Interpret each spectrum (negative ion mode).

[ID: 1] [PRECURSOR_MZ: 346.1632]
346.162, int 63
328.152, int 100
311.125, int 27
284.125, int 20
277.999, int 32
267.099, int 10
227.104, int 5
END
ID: C14H24N3O7-; most likely C14H25N3O7 as [M-H]-. No structure assigned. Likely class: Polypeptides. A better scan would help confirm this. Collision energy 15.
Peaks:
  227.104 C10H15N2O4- (loss of C4H9NO3)
  267.099 C12H15N2O5- (loss of C2H9NO2)
  284.125 C12H18N3O5- (loss of C2H6O2)
  311.125 C14H19N2O6- (loss of H2O + NH3)
  328.152 C14H22N3O6- (loss of H2O)
  346.162 C14H24N3O7- (precursor)
Possible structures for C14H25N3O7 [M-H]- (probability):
  15% Asp-Ile-Thr, CCC(C)C(NC(=O)C(N)CC(=O)O)C(=O)NC(C(=O)O)C(C)O
  14% Asp-Leu-Thr, CC(C)CC(NC(=O)C(N)CC(=O)O)C(=O)NC(C(=O)O)C(C)O
  71% something else

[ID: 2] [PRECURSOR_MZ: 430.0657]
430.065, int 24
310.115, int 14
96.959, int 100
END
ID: Reads as inorganic or metal-containing ion. Collision energy 20.

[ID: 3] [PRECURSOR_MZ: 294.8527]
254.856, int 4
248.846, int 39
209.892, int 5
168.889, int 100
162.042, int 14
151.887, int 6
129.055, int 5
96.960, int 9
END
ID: Reads as inorganic or metal-containing ion. Collision energy 30.

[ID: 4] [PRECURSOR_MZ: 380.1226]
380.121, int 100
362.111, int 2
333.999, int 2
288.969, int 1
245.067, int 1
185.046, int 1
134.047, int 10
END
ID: C15H18N5O7-; most likely C15H19N5O7 as [M-H]-. No structure assigned. Collision energy 15.
Peaks:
  362.111 C15H16N5O6- (loss of H2O)
  380.121 C15H18N5O7- (precursor)
Possible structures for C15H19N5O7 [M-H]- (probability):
  11% Nc1ncnc2c1ncn2C1OC(CC(CCC(=O)O)C(=O)O)C(O)C1O (in silico)
  5% Nc1ncnc2c1ncn2C1OC(CC(CC(=O)O)CC(=O)O)C(O)C1O (in silico)
  84% something else

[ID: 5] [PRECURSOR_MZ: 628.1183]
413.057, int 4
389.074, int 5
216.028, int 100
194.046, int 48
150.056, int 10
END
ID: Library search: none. Tentative formulas, best first: C25H26NO18- 0.11. Collision energy 40.

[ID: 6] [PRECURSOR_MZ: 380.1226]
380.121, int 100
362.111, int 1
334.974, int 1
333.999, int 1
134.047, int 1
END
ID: C15H18N5O7-; most likely C15H19N5O7 as [M-H]-. No structure assigned. A better scan would help confirm this. Collision energy 10.
Peaks:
  362.111 C15H16N5O6- (loss of H2O)
  380.121 C15H18N5O7- (precursor)
Possible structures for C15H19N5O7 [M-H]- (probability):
  8% Nc1ncnc2c1ncn2C1OC(CC(CCC(=O)O)C(=O)O)C(O)C1O (in silico)
  4% Nc1ncnc2c1ncn2C1OC(CC(CC(=O)O)CC(=O)O)C(O)C1O (in silico)
  88% something else

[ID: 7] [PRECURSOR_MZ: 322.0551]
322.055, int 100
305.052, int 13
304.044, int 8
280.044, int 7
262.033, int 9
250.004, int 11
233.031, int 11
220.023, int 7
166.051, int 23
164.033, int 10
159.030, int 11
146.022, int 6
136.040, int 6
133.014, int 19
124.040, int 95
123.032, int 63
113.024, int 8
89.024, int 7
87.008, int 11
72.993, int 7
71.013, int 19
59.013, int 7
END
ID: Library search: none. No formula scored well. Fragments with one fitting formula: 113.024 C5H5O3-, 89.024 C3H5O3-, 87.008 C3H3O3-, 72.993 C2HO3-, 71.013 C3H3O2-, 59.013 C2H3O2-. Collision energy 30.

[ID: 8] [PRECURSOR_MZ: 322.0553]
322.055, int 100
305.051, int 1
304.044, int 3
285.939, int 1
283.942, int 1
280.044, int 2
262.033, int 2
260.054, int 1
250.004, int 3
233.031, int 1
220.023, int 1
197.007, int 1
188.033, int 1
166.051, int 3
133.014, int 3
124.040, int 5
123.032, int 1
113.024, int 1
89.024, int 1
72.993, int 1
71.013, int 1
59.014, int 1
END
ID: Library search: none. No formula scored well. Mass differences fit H2O to 304.044, C2H2O to 280.044, C2H4O2 to 262.033. Fragments with one fitting formula: 113.024 C5H5O3-, 89.024 C3H5O3-, 72.993 C2HO3-, 71.013 C3H3O2-, 59.014 C2H3O2-. Collision energy 20.

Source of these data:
Source given for the study: Homo sapiens
Study: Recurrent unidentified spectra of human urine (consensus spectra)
